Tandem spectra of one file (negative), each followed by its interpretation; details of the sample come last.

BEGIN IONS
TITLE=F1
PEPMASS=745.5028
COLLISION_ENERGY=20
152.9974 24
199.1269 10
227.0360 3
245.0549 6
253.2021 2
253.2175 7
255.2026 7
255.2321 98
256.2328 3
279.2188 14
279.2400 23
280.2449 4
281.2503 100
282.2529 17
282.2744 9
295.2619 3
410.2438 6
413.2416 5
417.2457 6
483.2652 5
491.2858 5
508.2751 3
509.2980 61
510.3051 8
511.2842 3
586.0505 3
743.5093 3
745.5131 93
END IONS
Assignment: Ion C40H74O10P-, likely [M-H]- of C40H75O10P; structure open. Likely class: Glycerophospholipids. Elutes at 239 s.
Assigned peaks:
253.2175: C16H29O2-
255.2321: C16H31O2-
279.2188: C14H31O5-
281.2503: C18H33O2-

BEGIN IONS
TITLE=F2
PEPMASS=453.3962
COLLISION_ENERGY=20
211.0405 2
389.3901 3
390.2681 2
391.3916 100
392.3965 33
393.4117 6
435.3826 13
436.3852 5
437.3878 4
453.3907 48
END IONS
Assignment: Ion C28H53O4-, likely [M-H]- of C28H54O4; structure open. Likely class: Fatty Acyls. Elutes at 229 s.
Possible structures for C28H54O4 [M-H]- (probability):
Octacosanedioic acid, O=C(O)CCCCCCCCCCCCCCCCCCCCCCCCCCC(=O)O, p=0.07
other, p=0.93
Assigned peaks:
391.3916: C27H51O-
435.3826: C28H51O3-
453.3907: C28H53O4- (precursor)

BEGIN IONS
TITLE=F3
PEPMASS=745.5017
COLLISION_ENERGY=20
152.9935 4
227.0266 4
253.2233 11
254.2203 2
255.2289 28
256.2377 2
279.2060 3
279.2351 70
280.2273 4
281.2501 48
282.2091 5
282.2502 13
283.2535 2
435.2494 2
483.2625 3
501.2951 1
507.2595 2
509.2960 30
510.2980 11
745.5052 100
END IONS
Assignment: The ion is C40H74O10P-. This scan alone may not settle the call. Elutes at 233 s.

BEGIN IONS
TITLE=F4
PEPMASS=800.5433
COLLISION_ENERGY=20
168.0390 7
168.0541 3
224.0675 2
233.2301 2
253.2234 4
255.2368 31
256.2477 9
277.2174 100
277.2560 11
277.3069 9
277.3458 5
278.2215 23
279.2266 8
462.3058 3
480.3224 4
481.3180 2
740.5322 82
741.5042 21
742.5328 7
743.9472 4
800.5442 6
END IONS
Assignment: Ion C43H79NO10P-, likely [M+HCOO]- of C42H78NO8P; structure open. Elutes at 239 s.

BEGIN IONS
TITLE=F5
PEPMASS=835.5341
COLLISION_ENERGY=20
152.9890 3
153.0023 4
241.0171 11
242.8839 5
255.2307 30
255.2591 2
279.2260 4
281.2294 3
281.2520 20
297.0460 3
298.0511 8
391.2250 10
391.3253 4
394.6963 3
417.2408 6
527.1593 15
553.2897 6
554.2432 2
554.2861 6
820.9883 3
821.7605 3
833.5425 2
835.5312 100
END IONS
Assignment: [M-H]- of PI 34:1, C43H81O13P. Elutes at 237 s.

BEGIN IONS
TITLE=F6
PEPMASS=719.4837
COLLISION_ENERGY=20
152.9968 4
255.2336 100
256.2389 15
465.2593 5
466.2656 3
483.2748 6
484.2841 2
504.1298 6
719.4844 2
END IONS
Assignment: Best ion formula, uncertain: C38H72O10P-. Elutes at 237 s.
Assigned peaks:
255.2336: C16H31O2-
465.2593: C22H42O8P-
483.2748: C22H44O9P-
719.4844: C38H72O10P- (precursor)

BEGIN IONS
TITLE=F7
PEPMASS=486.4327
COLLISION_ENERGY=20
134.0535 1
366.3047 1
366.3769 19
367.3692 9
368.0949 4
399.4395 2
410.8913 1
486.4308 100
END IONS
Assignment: The ion is C32H56NO2-. This scan alone may not settle the call. Elutes at 246 s.

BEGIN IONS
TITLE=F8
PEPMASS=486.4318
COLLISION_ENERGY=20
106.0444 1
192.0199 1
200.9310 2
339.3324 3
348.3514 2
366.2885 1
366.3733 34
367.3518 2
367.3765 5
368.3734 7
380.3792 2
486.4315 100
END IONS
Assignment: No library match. Candidate ion formulas, none certain: C32H56NO2- (score 0.46, explains 33%). Elutes at 248 s.

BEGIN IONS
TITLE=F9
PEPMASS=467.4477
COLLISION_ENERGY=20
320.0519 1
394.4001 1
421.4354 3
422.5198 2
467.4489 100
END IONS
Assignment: Best ion formula, uncertain: C30H59O3-. This scan alone may not settle the call. Elutes at 260 s.

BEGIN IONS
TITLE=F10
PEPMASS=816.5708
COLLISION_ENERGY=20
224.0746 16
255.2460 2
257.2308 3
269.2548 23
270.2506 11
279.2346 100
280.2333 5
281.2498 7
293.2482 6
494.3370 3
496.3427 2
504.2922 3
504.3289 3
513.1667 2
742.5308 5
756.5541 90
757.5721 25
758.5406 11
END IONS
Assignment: Ion C44H83NO10P-, likely [M+HCOO]- of C43H82NO8P; structure open. This scan alone may not settle the call. Elutes at 265 s.
Assigned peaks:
279.2346: C18H31O2-
281.2498: C18H33O2-
293.2482: C19H33O2-
756.5541: C42H79NO8P-
757.5721: C43H82O8P-

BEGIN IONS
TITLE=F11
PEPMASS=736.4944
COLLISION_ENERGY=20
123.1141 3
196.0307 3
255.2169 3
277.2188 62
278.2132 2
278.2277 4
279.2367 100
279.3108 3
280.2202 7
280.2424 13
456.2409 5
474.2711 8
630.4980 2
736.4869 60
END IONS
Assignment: The ion is C41H71NO8P-. Elutes at 231 s.

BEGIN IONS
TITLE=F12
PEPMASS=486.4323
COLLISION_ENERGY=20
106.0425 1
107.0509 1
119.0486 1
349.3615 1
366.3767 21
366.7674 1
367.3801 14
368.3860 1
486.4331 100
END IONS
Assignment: The ion is C32H56NO2-. Elutes at 245 s.

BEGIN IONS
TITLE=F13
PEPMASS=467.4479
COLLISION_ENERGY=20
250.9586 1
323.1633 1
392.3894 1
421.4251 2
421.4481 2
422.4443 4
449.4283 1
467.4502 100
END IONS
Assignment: Best ion formula, uncertain: C30H59O3-. Elutes at 259 s.

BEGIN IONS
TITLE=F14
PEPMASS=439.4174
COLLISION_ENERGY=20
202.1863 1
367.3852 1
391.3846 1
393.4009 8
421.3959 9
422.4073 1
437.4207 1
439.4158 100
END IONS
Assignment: Best ion formula, uncertain: C28H55O3-. This scan alone may not settle the call. Elutes at 237 s.

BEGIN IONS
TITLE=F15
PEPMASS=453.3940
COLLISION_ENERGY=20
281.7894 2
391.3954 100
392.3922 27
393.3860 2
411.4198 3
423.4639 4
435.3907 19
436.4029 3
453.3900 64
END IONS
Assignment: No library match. Candidate ion formulas, none certain: C28H53O4- (score 0.46, explains 31%). Elutes at 230 s.

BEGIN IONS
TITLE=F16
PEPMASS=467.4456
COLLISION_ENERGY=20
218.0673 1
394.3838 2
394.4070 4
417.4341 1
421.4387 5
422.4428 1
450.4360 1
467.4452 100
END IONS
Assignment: Best ion formula, uncertain: C30H59O3-. Elutes at 262 s.

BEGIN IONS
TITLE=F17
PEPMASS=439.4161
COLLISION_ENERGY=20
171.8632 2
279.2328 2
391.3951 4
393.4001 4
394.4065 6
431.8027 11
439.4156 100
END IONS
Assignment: The ion is C28H55O3-. This scan alone may not settle the call. Elutes at 238 s.

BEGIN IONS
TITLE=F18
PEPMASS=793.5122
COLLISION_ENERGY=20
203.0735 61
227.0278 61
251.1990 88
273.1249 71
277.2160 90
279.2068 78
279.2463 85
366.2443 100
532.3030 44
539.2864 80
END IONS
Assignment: The ion is C41H77O12S-. This scan alone may not settle the call. Elutes at 225 s.

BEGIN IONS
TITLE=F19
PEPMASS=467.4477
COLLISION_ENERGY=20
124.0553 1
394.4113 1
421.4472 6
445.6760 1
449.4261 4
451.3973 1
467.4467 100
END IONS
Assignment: Best ion formula, uncertain: C30H59O3-. This scan alone may not settle the call. Elutes at 261 s.

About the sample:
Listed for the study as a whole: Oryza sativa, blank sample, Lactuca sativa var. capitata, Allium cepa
Acquired on: Waters Xevo G2 Q-Tof
This injection: tissue: leaf, stem; organism: Glehnia littoralis
Study: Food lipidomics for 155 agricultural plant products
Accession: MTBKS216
